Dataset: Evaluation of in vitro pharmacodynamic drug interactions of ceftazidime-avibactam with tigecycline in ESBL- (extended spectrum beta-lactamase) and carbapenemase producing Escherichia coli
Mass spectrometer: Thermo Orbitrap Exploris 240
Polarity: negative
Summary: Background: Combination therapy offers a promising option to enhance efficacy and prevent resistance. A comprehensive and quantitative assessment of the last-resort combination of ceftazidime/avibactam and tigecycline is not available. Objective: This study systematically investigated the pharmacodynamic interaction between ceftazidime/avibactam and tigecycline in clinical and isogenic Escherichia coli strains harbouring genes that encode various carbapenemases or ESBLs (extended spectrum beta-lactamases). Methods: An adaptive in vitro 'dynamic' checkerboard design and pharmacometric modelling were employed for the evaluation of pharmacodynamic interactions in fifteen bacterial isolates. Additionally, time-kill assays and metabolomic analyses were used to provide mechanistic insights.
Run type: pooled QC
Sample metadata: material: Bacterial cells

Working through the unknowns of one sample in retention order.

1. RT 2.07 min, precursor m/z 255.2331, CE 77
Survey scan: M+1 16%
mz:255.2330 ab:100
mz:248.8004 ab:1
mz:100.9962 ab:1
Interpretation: Ion formula C16H31O2-; adduct and structure open. This scan alone may not settle the call.

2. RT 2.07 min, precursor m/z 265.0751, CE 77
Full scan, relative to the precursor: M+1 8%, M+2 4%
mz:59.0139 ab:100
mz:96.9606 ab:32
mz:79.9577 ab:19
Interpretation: Ion formula C10H17O6S-; adduct and structure open. This scan alone may not settle the call.
Peak formulas, by exact mass: 96.9606: HO4S-; 59.0139: C2H3O2-

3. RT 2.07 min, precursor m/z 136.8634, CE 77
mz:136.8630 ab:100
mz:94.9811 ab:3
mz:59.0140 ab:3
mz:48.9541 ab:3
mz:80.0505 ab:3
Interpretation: Likely inorganic or metal-containing ion. This scan alone may not settle the call. The spectrum may be mixed.

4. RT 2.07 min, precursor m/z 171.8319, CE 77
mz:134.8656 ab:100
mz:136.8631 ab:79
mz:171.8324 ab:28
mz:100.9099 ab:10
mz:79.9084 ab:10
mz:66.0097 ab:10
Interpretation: Likely inorganic or metal-containing ion. This scan alone may not settle the call.

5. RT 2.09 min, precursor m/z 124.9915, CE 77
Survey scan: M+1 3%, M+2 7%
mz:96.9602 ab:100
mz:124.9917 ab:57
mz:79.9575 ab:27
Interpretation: Likely Ethyl sulfate, CCOS(=O)(=O)O (C2H6O4S, [M-H]-). Likely class: Organic sulfuric acids and derivatives.
Structure candidates for C2H6O4S [M-H]-, most likely first: Ethyl sulfate, CCOS(=O)(=O)O, p=80%; other, p=20%
Peak formulas, by exact mass: 124.9917: C2H5O4S- (precursor); 96.9602: HO4S- hydrogen sulfate

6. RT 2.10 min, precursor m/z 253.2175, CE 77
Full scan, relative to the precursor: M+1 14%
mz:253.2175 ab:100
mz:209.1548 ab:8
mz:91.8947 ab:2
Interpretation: C16H29O2-; most likely C16H30O2 as [M-H]-. No structure assigned. This scan alone may not settle the call.
Peak formulas, by exact mass: 253.2175: C16H29O2- (precursor); 209.1548: C13H21O2- (loss of C3H8)

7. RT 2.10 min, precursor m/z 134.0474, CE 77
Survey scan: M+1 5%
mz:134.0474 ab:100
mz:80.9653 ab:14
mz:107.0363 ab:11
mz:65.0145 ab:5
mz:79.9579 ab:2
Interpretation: Ion formula C5H4N5-; adduct and structure open.

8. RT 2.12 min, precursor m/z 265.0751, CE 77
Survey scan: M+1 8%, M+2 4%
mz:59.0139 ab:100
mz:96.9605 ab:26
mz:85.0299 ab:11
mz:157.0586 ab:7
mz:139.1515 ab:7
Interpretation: C10H17O6S-; most likely C10H18O6S as [M-H]-. No structure assigned. This scan alone may not settle the call.
Peak formulas, by exact mass: 96.9605: HO4S-; 85.0299: C4H5O2-; 59.0139: C2H3O2-
